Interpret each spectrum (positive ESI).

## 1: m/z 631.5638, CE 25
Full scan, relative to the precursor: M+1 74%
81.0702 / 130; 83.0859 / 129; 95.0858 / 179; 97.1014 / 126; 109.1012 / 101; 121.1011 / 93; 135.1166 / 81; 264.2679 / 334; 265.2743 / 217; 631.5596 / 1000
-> Low-mass fragments fit 135.1166 C10H15+, 121.1011 C9H13+, 109.1012 C8H13+, 97.1014 C7H13+, 95.0858 C7H11+, 83.0859 C6H11+, 81.0702 C6H9+. It comes off at 13.9 min.

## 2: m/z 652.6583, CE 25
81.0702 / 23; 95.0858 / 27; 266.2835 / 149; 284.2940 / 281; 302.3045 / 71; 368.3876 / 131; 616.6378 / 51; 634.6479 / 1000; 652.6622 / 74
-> Ion formula C42H86NO3+; adduct and structure open. It comes off at 13.9 min.

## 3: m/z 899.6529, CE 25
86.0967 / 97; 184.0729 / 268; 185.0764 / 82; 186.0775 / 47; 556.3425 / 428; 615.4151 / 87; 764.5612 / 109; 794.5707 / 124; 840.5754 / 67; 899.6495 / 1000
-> Low-mass fragments fit 86.0967 C5H12N+. It comes off at 13.9 min.

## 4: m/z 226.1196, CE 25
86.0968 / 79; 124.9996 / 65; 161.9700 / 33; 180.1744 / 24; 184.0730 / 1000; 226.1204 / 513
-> Losses from the precursor: C3H6 to 184.0730. Low-mass fragments fit 86.0968 C5H12N+. Formula candidates: C8H21NO4P+ 0.35. It comes off at 13.9 min.

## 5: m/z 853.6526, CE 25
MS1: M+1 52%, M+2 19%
86.0968 / 269 [C5H12N+]; 104.1072 / 43 [C5H14NO+]; 162.9553 / 601 [C2H5KO4P+]; 184.0729 / 157; 206.0547 / 25; 418.2171 / 43; 438.0598 / 38; 670.5887 / 146; 794.5803 / 1000; 853.6545 / 579 [C47H95KN2O6P+ precursor]
-> Ion formula probably C47H95KN2O6P+. This ion alone may not settle the call. Estimated probability 0.70. It comes off at 13.9 min.

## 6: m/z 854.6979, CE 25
86.0967 / 156 [C5H12N+]; 104.1073 / 24; 162.9553 / 277; 184.0729 / 1000 [C5H15NO4P+]; 671.5923 / 60; 794.5815 / 35; 795.5837 / 450
-> Ion C50H97NO7P+, likely [M+H]+ of C50H96NO7P; structure open. Likely class: Glycerophospholipids. Estimated probability 0.85. The spectrum may be mixed. It comes off at 13.9 min.

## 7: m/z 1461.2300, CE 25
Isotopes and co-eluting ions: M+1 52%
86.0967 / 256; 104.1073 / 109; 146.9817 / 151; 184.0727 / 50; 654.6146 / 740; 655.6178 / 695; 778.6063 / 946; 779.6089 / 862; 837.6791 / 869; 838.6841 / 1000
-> Low-mass fragments fit 104.1073 C5H14NO+, 86.0967 C5H12N+. It comes off at 13.9 min.

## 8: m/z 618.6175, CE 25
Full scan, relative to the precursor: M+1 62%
81.0702 / 21 [C6H9+]; 95.0859 / 24 [C7H11+]; 252.2679 / 224 [C17H34N+]; 264.2678 / 47; 266.2831 / 27; 268.2629 / 36 [C17H34NO+]; 270.2783 / 85; 284.2941 / 41 [C18H38NO+]; 600.6060 / 153; 618.6171 / 1000 [C41H80NO2+ precursor]
-> Ion formula probably C41H80NO2+. This ion alone may not settle the call. Estimated probability 0.72. It comes off at 14.0 min.

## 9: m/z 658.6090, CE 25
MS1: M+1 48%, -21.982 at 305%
89.0601 / 6; 95.0856 / 5 [C7H11+]; 133.0853 / 7; 262.2527 / 12 [C18H32N+]; 264.2681 / 22 [C18H34N+]; 290.2831 / 15; 292.2978 / 9 [C18H39NNa+]; 640.6384 / 15; 658.6085 / 1000 [C41H81NNaO3+ precursor]
-> Tentatively the lipid Cer 41:1;O2 (C41H81NO3, [M+Na]+). This ion alone may not settle the call. Estimated probability 0.51. It comes off at 14.0 min.

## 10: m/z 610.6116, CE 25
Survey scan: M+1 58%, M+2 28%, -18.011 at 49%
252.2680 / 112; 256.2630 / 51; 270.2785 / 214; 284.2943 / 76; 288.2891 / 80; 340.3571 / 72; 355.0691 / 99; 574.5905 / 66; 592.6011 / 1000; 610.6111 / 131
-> Ion formula C39H80NO3+; adduct and structure open. It comes off at 14.0 min.

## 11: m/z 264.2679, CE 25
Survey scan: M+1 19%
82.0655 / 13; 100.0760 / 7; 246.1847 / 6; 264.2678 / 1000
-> Ion formula probably C18H34N+. It comes off at 14.0 min.

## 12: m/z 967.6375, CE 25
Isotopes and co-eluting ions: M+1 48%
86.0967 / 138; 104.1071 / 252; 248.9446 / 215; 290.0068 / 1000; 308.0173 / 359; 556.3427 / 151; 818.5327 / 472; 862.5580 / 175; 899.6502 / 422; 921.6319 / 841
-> Low-mass fragments fit 104.1071 C5H14NO+, 86.0967 C5H12N+. Commonly read as 104.1071 (choline), though other structures fit. It comes off at 14.0 min.

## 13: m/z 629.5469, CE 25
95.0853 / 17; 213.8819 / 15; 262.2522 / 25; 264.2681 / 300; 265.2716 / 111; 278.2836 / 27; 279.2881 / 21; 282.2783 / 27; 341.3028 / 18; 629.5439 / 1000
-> Low-mass fragments fit 95.0853 C7H11+. It comes off at 14.0 min.

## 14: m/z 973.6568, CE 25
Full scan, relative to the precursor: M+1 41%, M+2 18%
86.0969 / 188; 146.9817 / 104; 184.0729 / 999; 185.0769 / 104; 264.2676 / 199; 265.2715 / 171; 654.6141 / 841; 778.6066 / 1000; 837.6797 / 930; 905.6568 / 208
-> Low-mass fragments fit 86.0969 C5H12N+. It comes off at 14.0 min.

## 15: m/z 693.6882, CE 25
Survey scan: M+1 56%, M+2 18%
252.2682 / 82 [C17H34N+]; 264.2680 / 1000 [C18H34N+]; 265.2716 / 91; 282.2782 / 155; 600.6087 / 31; 612.6078 / 78 [C42H78NO+ loss of C2H11NO2]; 630.6168 / 311 [C42H80NO2+ loss of C2H9NO]; 631.6198 / 100
-> Tentatively the lipid Cer 44:2;O2 (C44H85NO3, [M+NH4]+). Estimated probability 0.66. It comes off at 14.1 min.

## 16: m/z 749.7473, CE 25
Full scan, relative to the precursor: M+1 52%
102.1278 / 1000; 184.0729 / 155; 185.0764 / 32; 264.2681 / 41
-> Low-mass fragments fit 102.1278 C6H16N+. Formula candidates: C48H97N2O3+ 0.42. It comes off at 14.1 min.

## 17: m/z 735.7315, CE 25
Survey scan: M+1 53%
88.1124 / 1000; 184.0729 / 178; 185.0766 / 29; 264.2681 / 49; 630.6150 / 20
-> Low-mass fragments fit 88.1124 C5H14N+. Formula candidates: C47H95N2O3+ 0.36. It comes off at 14.1 min.

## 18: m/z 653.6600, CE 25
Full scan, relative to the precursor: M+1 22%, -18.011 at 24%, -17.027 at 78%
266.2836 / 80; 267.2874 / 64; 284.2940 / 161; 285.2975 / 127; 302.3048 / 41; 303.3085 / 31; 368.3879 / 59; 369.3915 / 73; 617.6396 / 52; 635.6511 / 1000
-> Ion formula probably C42H86NO3+. What was isolated is the M+1 isotope of that ion. It comes off at 14.1 min.

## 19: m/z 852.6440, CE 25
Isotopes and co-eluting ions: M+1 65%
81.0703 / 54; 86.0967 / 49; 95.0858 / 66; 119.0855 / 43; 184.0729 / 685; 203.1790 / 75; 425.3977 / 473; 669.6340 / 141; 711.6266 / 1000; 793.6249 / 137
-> Ion formula C49H91NO8P+; adduct and structure open. It comes off at 14.1 min.

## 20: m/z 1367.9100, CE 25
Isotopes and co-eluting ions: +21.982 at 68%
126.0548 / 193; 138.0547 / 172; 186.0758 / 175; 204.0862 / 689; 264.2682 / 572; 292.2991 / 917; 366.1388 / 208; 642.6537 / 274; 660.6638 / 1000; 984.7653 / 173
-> Ion formula C70H131N2O23+; adduct and structure open. It comes off at 14.1 min.

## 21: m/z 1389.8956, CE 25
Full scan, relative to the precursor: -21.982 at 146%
86.0968 / 6 [C5H12N+]; 388.1221 / 15 [C14H23NNaO10+]; 730.2420 / 6; 862.7059 / 7; 1024.7610 / 147 [C56H107NNaO13+]; 1186.8066 / 36; 1389.8927 / 1000 [C70H130N2NaO23+ precursor]
-> Tentatively CCCCCCCCCCCCCC=CC(O)C(COC1OC(CO)C(OC2OC(CO)C(OC3OC(CO)C(OC4OC(CO)C(O)C(O)C4O)C(O)C3NC(C)=O)C(O)C2O)C(O)C1O)NC(=O)CCCCCCCCCCCCCCCCCCCCCCCCC or a related isomer (C70H130N2O23, [M+Na]+). This ion alone may not settle the call. Estimated probability 0.52. It comes off at 14.1 min.

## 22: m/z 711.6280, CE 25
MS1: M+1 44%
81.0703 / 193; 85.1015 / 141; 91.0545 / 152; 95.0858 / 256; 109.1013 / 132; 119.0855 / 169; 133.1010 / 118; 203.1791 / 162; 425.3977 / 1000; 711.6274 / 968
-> Low-mass fragments fit 133.1010 C10H13+, 119.0855 C9H11+, 109.1013 C8H13+, 95.0858 C7H11+, 91.0545 C7H7+, 85.1015 C6H13+, 81.0703 C6H9+. Commonly read as 91.0545 (benzyl or tropylium), though other structures fit. It comes off at 14.1 min.

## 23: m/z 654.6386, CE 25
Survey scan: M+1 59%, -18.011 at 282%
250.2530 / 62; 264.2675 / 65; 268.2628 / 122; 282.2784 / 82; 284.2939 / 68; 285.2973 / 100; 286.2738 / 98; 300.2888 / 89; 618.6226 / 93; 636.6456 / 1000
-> Ion formula C41H84NO4+; adduct and structure open. This scan alone may not settle the call. It comes off at 14.1 min.

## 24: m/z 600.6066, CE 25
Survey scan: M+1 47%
95.0858 / 21; 252.2679 / 1000 [C17H34N+]; 378.3719 / 23; 600.6065 / 166 [C41H78NO+ precursor]
-> Ion formula probably C41H78NO+. This scan alone may not settle the call. Estimated probability 0.82. It comes off at 14.1 min.

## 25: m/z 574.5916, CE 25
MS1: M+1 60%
224.2368 / 63 [C15H30N+]; 252.2679 / 1000 [C17H34N+]; 574.5908 / 128 [C39H76NO+ precursor]
-> Ion formula probably C39H76NO+. This ion alone may not settle the call. Estimated probability 0.61. It comes off at 14.1 min.

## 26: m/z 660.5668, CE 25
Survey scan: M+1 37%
264.2680 / 1000 [C18H34N+]; 265.2714 / 554; 266.2751 / 189; 282.2782 / 150; 292.2991 / 770 [C20H38N+]; 293.3025 / 325; 294.3063 / 131; 310.3094 / 133; 642.6445 / 143; 660.5614 / 234
-> Tentatively the lipid Cer 40:1;O2 (C40H79NO3, [M+K]+). This ion alone may not settle the call. Estimated probability 0.50. It comes off at 14.1 min.

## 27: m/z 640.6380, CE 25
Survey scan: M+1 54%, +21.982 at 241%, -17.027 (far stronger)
264.2680 / 1000 [C18H34N+]; 292.2991 / 553; 622.6154 / 48; 640.6373 / 246 [C44H82NO+ precursor]
-> Tentatively the lipid Cer 44:2;O2 (C44H85NO3, [M+H-2H2O]+). This ion alone may not settle the call. Estimated probability 0.54. It comes off at 14.1 min.

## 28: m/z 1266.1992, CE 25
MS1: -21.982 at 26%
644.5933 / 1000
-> Ion formula probably C80H158N2NaO6+. This ion alone may not settle the call. Some main peaks are unassigned, so the spectrum may be mixed. It comes off at 14.2 min.

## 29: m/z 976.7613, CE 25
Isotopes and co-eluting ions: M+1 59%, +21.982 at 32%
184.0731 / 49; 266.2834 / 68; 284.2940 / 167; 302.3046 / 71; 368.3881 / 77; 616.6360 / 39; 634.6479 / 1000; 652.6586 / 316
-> Ion formula C54H106NO13+; adduct and structure open. It comes off at 14.2 min.

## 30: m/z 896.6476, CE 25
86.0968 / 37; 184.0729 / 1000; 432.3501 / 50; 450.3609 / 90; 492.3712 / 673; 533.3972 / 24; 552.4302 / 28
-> Probably PC 41:1, C49H96NO8P, as [M+K]+. This ion alone may not settle the call. Estimated probability 0.75. The spectrum may be mixed. It comes off at 14.2 min.

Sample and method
Source: Homo sapiens
MS platform: ABI Sciex 6600 TripleTOF
Genotype: wild type
Strain: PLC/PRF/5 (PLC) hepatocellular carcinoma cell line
Material: Cultured cells
Run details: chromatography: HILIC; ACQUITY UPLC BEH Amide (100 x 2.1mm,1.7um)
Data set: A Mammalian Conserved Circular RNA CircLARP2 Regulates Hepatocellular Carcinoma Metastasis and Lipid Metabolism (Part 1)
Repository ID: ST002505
